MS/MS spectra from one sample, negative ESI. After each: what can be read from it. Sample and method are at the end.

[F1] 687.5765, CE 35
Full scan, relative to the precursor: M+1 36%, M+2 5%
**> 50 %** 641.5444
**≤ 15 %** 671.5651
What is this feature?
Reads as inorganic or metal-containing ion. A better scan would help confirm this. Estimated probability 0.78. RT = 54.7 min

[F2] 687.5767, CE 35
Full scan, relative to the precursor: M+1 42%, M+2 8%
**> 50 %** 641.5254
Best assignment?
Reads as inorganic or metal-containing ion. A better scan would help confirm this. Estimated probability 0.78. RT = 54.7 min

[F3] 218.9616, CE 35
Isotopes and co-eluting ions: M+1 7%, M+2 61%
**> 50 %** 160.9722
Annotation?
The ion is C8H5Cl2O3-. A better scan would help confirm this. Much of the strong signal is not assigned to this ion. RT = 54.7 min

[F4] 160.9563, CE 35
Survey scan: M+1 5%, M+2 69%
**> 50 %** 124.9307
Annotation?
The ion is C6H3Cl2O-. Possibly formed in the source. Much of the strong signal is not assigned to this ion. RT = 54.8 min

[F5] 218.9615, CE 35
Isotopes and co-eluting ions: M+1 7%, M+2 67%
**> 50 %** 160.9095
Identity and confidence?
Ion formula probably C8H5Cl2O3-. Much of the strong signal is not assigned to this ion. RT = 54.8 min

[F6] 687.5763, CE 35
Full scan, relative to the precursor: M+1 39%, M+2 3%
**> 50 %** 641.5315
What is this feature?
Reads as inorganic or metal-containing ion. A better scan would help confirm this. Estimated probability 0.78. RT = 54.8 min

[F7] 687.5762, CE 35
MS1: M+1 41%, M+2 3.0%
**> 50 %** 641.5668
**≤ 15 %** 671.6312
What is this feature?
Reads as inorganic or metal-containing ion. A better scan would help confirm this. Estimated probability 0.78. RT = 54.8 min

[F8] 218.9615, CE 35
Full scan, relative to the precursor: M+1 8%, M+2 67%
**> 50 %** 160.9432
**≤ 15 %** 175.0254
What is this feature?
Ion formula probably C8H5Cl2O3-. A better scan would help confirm this. Much of the strong signal is not assigned to this ion. RT = 54.8 min

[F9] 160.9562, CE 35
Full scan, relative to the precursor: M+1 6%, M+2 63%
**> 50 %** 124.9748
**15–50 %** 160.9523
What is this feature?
The ion is C6H3Cl2O-. Possibly formed in the source. Much of the strong signal is not assigned to this ion. RT = 54.8 min

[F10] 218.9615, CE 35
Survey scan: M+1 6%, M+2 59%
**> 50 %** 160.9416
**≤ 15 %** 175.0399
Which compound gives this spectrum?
Ion formula probably C8H5Cl2O3-. A better scan would help confirm this. Much of the strong signal is not assigned to this ion. RT = 54.8 min

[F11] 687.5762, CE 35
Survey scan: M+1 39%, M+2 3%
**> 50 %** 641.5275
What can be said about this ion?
Reads as inorganic or metal-containing ion. A better scan would help confirm this. Estimated probability 0.78. RT = 54.8 min

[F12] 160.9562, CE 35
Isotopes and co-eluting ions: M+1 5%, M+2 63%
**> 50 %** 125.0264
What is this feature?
Ion formula probably C6H3Cl2O-. Possibly formed in the source. Much of the strong signal is not assigned to this ion. RT = 54.8 min

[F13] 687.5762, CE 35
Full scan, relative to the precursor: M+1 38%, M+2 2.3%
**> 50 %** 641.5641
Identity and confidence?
Reads as inorganic or metal-containing ion. A better scan would help confirm this. Estimated probability 0.78. RT = 54.9 min

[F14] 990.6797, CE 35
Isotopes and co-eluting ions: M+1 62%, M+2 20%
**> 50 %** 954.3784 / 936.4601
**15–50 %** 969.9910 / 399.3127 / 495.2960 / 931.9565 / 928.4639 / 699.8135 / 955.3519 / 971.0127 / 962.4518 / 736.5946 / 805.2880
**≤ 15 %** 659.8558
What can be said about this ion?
Ion formula probably C56H97NO11P-. A better scan would help confirm this. Much of the strong signal is not assigned to this ion. RT = 54.9 min

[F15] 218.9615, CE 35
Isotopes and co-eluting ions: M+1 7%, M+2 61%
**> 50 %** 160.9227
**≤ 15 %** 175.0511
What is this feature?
The ion is C8H5Cl2O3-. A better scan would help confirm this. Much of the strong signal is not assigned to this ion. RT = 54.9 min

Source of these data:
Listed for the study as a whole: Jatropha curcas, blank sample
Mass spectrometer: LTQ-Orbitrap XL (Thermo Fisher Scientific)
Run details: dev stage: stage 3; tissue: fruit; isolate: KDRI2022_SE15_JC0003; organism: Jatropha curcas
Project: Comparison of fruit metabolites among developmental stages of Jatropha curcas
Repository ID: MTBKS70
